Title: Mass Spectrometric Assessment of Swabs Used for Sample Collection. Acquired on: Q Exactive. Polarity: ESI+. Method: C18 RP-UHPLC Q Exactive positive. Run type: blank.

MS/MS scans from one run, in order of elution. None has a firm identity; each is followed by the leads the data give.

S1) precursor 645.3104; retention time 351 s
225.1641 100 C17H21+
171.1381 55 C10H19O2+
285.1848 43 C19H25O2+
95.0856 38 C7H11+
87.0442 36 C4H7O2+
93.0700 34 C7H9+
91.0543 30 C7H7+
169.1014 26 C13H13+
183.1170 22 C14H15+
155.0857 22 C12H11+
105.0699 18 C8H9+
117.0700 18 C9H9+
79.0545 18 C6H7+
129.0700 17 C10H9+
143.0858 17 C11H11+
67.0546 17 C5H7+
145.1013 16 C11H13+
131.0856 16 C10H11+
141.0699 16 C11H9+
119.0857 14 C9H11+
226.1676 12
89.0598 12 C4H9O2+
171.1168 11 C13H15+
81.0701 11 C6H9+
157.1015 11 C12H13+
133.1013 10
197.1326 10 C15H17+
172.1414 8
159.1170 8 C12H15+
107.0857 7 C8H11+
81.0337 7 C5H5O+
95.0492 7 C6H7O+
83.0493 7 C5H7O+
121.1013 7 C9H13+
133.0865 5
147.1171 5 C11H15+
-> Best ion formula, uncertain: C31H49O14+.

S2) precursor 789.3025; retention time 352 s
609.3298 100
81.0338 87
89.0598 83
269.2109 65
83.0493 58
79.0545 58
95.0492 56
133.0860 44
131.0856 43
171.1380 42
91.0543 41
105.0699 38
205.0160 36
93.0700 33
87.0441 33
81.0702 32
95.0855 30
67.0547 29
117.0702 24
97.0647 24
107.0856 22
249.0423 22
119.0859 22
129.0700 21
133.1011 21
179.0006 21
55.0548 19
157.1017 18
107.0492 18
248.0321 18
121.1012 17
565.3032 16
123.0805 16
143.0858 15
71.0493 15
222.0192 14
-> Fragments with one fitting formula: 171.1380 C10H19O2+, 157.1017 C12H13+, 143.0858 C11H11+, 131.0856 C10H11+, 129.0700 C10H9+, 123.0805 C8H11O+, 121.1012 C9H13+, 119.0859 C9H11+, 117.0702 C9H9+, 107.0856 C8H11+, 107.0492 C7H7O+, 105.0699 C8H9+, 97.0647 C6H9O+, 95.0855 C7H11+, 95.0492 C6H7O+, 93.0700 C7H9+, 91.0543 C7H7+, 89.0598 C4H9O2+, 87.0441 C4H7O2+, 83.0493 C5H7O+, 81.0702 C6H9+, 81.0338 C5H5O+, 79.0545 C6H7+, 71.0493 C4H7O+, 67.0547 C5H7+, 55.0548 C4H7+. Formula: undetermined. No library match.

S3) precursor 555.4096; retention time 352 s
171.1381 100 C10H19O2+
89.0598 77 C4H9O2+
87.0442 51 C4H7O2+
133.0861 29
71.0859 17 C5H11+
85.1014 17 C6H13+
57.0704 17 C4H9+
177.1123 8
73.0651 5 C4H9O+
117.0912 5 C6H13O2+
73.0287 4 C3H5O2+
447.3477 4
81.0702 3
95.0855 3
-> Ion C28H59O10+, likely [M+H]+ of C28H58O10; structure open.
Possible structures for C28H58O10 [M+H]+ (probability): CCCCCCCCCCOCCOCCOCCOCCOCCOCCOCCOCCOCCO: 43%; other: 57%

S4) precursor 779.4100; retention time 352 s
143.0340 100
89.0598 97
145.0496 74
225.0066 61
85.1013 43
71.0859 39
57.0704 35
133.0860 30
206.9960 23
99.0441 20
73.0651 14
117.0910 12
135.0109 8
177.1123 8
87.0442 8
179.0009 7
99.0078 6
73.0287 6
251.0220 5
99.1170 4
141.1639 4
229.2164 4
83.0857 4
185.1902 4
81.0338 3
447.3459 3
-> Fragments with one fitting formula: 143.0340 C6H7O4+, 117.0910 C6H13O2+, 99.0441 C5H7O2+, 99.0078 C4H3O3+, 89.0598 C4H9O2+, 87.0442 C4H7O2+, 85.1013 C6H13+, 73.0651 C4H9O+, 73.0287 C3H5O2+, 71.0859 C5H11+, 57.0704 C4H9+. Formula: undetermined. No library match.

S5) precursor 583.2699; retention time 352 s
583.2717 100 precursor
145.1015 84 C11H13+
131.0857 79 C10H11+
523.2477 78
201.1638 75 C15H21+
93.0700 66 C7H9+
119.0856 65 C9H11+
159.1171 65 C12H15+
91.0543 61 C7H7+
87.0442 61 C4H7O2+
95.0856 60 C7H11+
89.0598 58 C4H9O2+
79.0545 57 C6H7+
105.0700 54 C8H9+
81.0701 54 C6H9+
463.2246 54
107.0856 53 C8H11+
199.1690 52 C12H23O2+
403.2044 48
133.1013 47
117.0699 46 C9H9+
171.1380 45 C10H19O2+
343.1886 43 C19H28NaO4+
147.1170 43 C11H15+
121.1012 40 C9H13+
67.0546 39 C5H7+
173.1324 37 C13H17+
133.0862 35
95.0492 23 C6H7O+
135.1169 21 C10H15+
109.1013 20 C8H13+
269.2110 20 C16H29O3+
71.0494 19 C4H7O+
73.0288 19 C3H5O2+
102.0550 18
83.0494 17 C5H7O+
-> Best ion formula, uncertain: C27H44NaO12+. This ion alone may not settle the call.

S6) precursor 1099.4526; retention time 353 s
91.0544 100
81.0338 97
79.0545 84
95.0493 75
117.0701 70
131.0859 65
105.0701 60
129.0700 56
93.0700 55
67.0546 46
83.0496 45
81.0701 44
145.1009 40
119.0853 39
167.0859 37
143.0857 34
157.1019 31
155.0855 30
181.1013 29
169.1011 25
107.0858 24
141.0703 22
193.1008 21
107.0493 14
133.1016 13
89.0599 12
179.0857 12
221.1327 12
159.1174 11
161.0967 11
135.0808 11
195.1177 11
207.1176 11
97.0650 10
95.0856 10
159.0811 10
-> Fragments with one fitting formula: 169.1011 C13H13+, 159.1174 C12H15+, 157.1019 C12H13+, 155.0855 C12H11+, 145.1009 C11H13+, 143.0857 C11H11+, 141.0703 C11H9+, 135.0808 C9H11O+, 131.0859 C10H11+, 129.0700 C10H9+, 119.0853 C9H11+, 117.0701 C9H9+, 107.0858 C8H11+, 107.0493 C7H7O+, 105.0701 C8H9+, 97.0650 C6H9O+, 95.0856 C7H11+, 95.0493 C6H7O+, 93.0700 C7H9+, 91.0544 C7H7+, 89.0599 C4H9O2+, 83.0496 C5H7O+, 81.0701 C6H9+, 81.0338 C5H5O+, 79.0545 C6H7+, 67.0546 C5H7+. Formula: undetermined. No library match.

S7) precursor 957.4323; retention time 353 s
95.0493 100 C6H7O+
81.0337 96 C5H5O+
79.0545 94 C6H7+
91.0543 84 C7H7+
105.0700 69 C8H9+
93.0700 68 C7H9+
117.0701 66 C9H9+
131.0857 65 C10H11+
83.0493 56 C5H7O+
119.0857 55 C9H11+
81.0702 52 C6H9+
129.0698 50 C10H9+
67.0547 47 C5H7+
95.0856 38 C7H11+
145.1016 38 C11H13+
89.0598 37 C4H9O2+
143.0858 36 C11H11+
107.0857 33 C8H11+
133.1011 30
169.1005 29 C13H13+
155.0861 29 C12H11+
157.1016 28 C12H13+
87.0443 26 C4H7O2+
121.0649 26 C8H9O+
167.0857 25 C13H11+
109.0650 24 C7H9O+
141.0702 24 C11H9+
97.0649 23 C6H9O+
181.1019 22 C14H13+
171.1170 22 C13H15+
107.0493 22 C7H7O+
123.0807 20 C8H11O+
135.0807 20 C9H11O+
121.1015 19 C9H13+
195.1179 19 C15H15+
125.0598 18 C7H9O2+
-> Best ion formula, uncertain: C47H65N4O17+. This spectrum alone may not be enough to confirm it.

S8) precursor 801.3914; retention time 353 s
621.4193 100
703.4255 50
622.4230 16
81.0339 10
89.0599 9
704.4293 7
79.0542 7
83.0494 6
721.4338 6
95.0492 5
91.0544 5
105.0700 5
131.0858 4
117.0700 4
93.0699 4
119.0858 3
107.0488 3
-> Fragments with one fitting formula: 95.0492 C6H7O+, 89.0599 C4H9O2+, 83.0494 C5H7O+, 81.0339 C5H5O+, 79.0542 C6H7+. Formula: undetermined. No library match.

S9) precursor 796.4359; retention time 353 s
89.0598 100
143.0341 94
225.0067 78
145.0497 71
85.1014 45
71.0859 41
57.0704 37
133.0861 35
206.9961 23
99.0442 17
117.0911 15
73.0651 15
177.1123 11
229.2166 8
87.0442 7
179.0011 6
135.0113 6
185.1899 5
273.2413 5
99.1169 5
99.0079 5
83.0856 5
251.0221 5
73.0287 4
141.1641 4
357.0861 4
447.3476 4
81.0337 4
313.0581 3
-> Fragments with one fitting formula: 145.0497 C6H9O4+, 143.0341 C6H7O4+, 117.0911 C6H13O2+, 99.1169 C7H15+, 99.0442 C5H7O2+, 89.0598 C4H9O2+, 87.0442 C4H7O2+, 85.1014 C6H13+, 73.0651 C4H9O+, 71.0859 C5H11+, 57.0704 C4H9+. Formula: undetermined. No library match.

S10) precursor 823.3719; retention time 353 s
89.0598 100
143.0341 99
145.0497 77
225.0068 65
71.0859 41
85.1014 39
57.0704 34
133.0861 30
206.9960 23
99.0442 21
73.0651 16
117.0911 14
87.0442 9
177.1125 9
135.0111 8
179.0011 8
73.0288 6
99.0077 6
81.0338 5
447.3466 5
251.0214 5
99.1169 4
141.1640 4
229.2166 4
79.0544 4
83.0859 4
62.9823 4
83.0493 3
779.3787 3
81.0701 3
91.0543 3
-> Fragments with one fitting formula: 145.0497 C6H9O4+, 143.0341 C6H7O4+, 117.0911 C6H13O2+, 99.0442 C5H7O2+, 99.0077 C4H3O3+, 89.0598 C4H9O2+, 87.0442 C4H7O2+, 85.1014 C6H13+, 81.0338 C5H5O+, 73.0651 C4H9O+, 73.0288 C3H5O2+, 71.0859 C5H11+, 57.0704 C4H9+. Formula: undetermined. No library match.

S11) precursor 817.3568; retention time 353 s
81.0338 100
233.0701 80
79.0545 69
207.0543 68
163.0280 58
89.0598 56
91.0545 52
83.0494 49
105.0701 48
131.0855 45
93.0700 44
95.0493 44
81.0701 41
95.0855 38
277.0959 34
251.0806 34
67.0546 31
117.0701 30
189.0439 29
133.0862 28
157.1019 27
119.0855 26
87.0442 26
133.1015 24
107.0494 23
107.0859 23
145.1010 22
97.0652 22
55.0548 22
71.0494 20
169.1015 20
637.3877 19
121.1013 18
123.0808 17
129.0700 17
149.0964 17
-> Fragments with one fitting formula: 169.1015 C13H13+, 157.1019 C12H13+, 149.0964 C10H13O+, 145.1010 C11H13+, 131.0855 C10H11+, 129.0700 C10H9+, 123.0808 C8H11O+, 121.1013 C9H13+, 119.0855 C9H11+, 117.0701 C9H9+, 107.0859 C8H11+, 107.0494 C7H7O+, 105.0701 C8H9+, 97.0652 C6H9O+, 95.0855 C7H11+, 95.0493 C6H7O+, 93.0700 C7H9+, 91.0545 C7H7+, 89.0598 C4H9O2+, 87.0442 C4H7O2+, 83.0494 C5H7O+, 81.0701 C6H9+, 81.0338 C5H5O+, 79.0545 C6H7+, 71.0494 C4H7O+, 67.0546 C5H7+, 55.0548 C4H7+. Formula: undetermined. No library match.

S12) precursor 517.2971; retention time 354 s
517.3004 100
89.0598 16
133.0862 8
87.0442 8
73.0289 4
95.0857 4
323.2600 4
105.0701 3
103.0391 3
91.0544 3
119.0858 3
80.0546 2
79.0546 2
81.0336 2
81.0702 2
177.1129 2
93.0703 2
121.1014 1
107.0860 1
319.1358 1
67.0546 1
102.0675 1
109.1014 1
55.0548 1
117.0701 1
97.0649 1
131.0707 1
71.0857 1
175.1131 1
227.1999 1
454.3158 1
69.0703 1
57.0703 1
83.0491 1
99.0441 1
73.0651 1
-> Fragments with one fitting formula: 131.0707 C6H11O3+, 121.1014 C9H13+, 119.0858 C9H11+, 117.0701 C9H9+, 109.1014 C8H13+, 107.0860 C8H11+, 105.0701 C8H9+, 103.0391 C4H7O3+, 99.0441 C5H7O2+, 97.0649 C6H9O+, 95.0857 C7H11+, 93.0703 C7H9+, 91.0544 C7H7+, 89.0598 C4H9O2+, 87.0442 C4H7O2+, 83.0491 C5H7O+, 81.0702 C6H9+, 81.0336 C5H5O+, 79.0546 C6H7+, 73.0651 C4H9O+, 73.0289 C3H5O2+, 71.0857 C5H11+, 69.0703 C5H9+, 67.0546 C5H7+, 57.0703 C4H9+, 55.0548 C4H7+. Formula: undetermined. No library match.

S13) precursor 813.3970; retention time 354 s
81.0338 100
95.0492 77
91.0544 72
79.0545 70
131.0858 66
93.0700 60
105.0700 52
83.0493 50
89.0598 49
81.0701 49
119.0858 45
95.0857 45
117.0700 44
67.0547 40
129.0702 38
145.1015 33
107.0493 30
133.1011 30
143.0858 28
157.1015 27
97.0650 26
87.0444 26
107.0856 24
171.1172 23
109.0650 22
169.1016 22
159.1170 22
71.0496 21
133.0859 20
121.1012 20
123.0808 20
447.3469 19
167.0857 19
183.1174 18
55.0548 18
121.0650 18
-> Fragments with one fitting formula: 171.1172 C13H15+, 169.1016 C13H13+, 159.1170 C12H15+, 157.1015 C12H13+, 145.1015 C11H13+, 143.0858 C11H11+, 131.0858 C10H11+, 129.0702 C10H9+, 123.0808 C8H11O+, 121.1012 C9H13+, 121.0650 C8H9O+, 119.0858 C9H11+, 117.0700 C9H9+, 109.0650 C7H9O+, 107.0856 C8H11+, 107.0493 C7H7O+, 105.0700 C8H9+, 97.0650 C6H9O+, 95.0857 C7H11+, 95.0492 C6H7O+, 93.0700 C7H9+, 91.0544 C7H7+, 89.0598 C4H9O2+, 87.0444 C4H7O2+, 83.0493 C5H7O+, 81.0701 C6H9+, 81.0338 C5H5O+, 79.0545 C6H7+, 71.0496 C4H7O+, 67.0547 C5H7+, 55.0548 C4H7+. Formula: undetermined. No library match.

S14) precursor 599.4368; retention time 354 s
89.0599 100 C4H9O2+
133.0861 43
71.0859 21 C5H11+
85.1014 20 C6H13+
87.0443 19 C4H7O2+
57.0704 17 C4H9+
79.0546 12 C6H7+
171.1381 12 C10H19O2+
81.0336 12 C5H5O+
131.0858 11 C10H11+
91.0543 9 C7H7+
81.0703 9 C6H9+
93.0700 9 C7H9+
83.0492 9 C5H7O+
95.0857 9 C7H11+
73.0287 8 C3H5O2+
105.0699 8 C8H9+
299.2005 8 C20H27O2+
145.1014 7 C11H13+
177.1124 7
67.0546 6 C5H7+
117.0912 6 C6H13O2+
117.0700 6 C9H9+
447.3472 6
103.0392 6 C4H7O3+
157.1015 5 C12H13+
95.0493 5 C6H7O+
159.1171 5 C12H15+
73.0651 5 C4H9O+
121.1014 5 C9H13+
97.0648 5 C6H9O+
69.0703 5 C5H9+
119.0860 5 C9H11+
143.0855 5 C11H11+
107.0859 4 C8H11+
169.1018 4 C13H13+
-> Tentatively CCCCCCCCCCOCCOCCOCCOCCOCCOCCOCCOCCOCCOCCO or a related isomer (C30H62O11, [M+H]+). Class: Organooxygen compounds. This scan alone may not settle the call.
Possible structures for C30H62O11 [M+H]+ (probability): CCCCCCCCCCOCCOCCOCCOCCOCCOCCOCCOCCOCCOCCO: 51%; other: 49%

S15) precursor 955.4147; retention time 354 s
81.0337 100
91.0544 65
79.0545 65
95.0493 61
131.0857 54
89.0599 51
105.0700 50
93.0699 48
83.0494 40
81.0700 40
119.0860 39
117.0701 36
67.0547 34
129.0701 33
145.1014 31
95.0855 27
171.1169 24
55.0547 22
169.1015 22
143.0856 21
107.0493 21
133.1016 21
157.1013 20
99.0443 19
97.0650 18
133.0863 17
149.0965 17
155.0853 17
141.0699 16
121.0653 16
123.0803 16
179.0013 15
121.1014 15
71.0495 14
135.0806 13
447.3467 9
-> Fragments with one fitting formula: 171.1169 C13H15+, 169.1015 C13H13+, 157.1013 C12H13+, 155.0853 C12H11+, 149.0965 C10H13O+, 145.1014 C11H13+, 143.0856 C11H11+, 141.0699 C11H9+, 135.0806 C9H11O+, 131.0857 C10H11+, 129.0701 C10H9+, 123.0803 C8H11O+, 121.1014 C9H13+, 121.0653 C8H9O+, 119.0860 C9H11+, 117.0701 C9H9+, 107.0493 C7H7O+, 105.0700 C8H9+, 99.0443 C5H7O2+, 97.0650 C6H9O+, 95.0855 C7H11+, 95.0493 C6H7O+, 93.0699 C7H9+, 91.0544 C7H7+, 89.0599 C4H9O2+, 83.0494 C5H7O+, 81.0700 C6H9+, 81.0337 C5H5O+, 79.0545 C6H7+, 71.0495 C4H7O+, 67.0547 C5H7+, 55.0547 C4H7+. Formula: undetermined. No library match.

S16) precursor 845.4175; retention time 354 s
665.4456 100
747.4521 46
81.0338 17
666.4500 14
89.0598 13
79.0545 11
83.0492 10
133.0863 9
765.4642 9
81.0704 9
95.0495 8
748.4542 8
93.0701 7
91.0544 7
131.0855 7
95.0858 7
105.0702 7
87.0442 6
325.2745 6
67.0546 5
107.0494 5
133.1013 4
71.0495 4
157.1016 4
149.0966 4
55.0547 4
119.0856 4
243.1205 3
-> Fragments with one fitting formula: 131.0855 C10H11+, 105.0702 C8H9+, 95.0858 C7H11+, 95.0495 C6H7O+, 93.0701 C7H9+, 91.0544 C7H7+, 89.0598 C4H9O2+, 87.0442 C4H7O2+, 83.0492 C5H7O+, 81.0704 C6H9+, 81.0338 C5H5O+, 79.0545 C6H7+. Formula: undetermined. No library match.
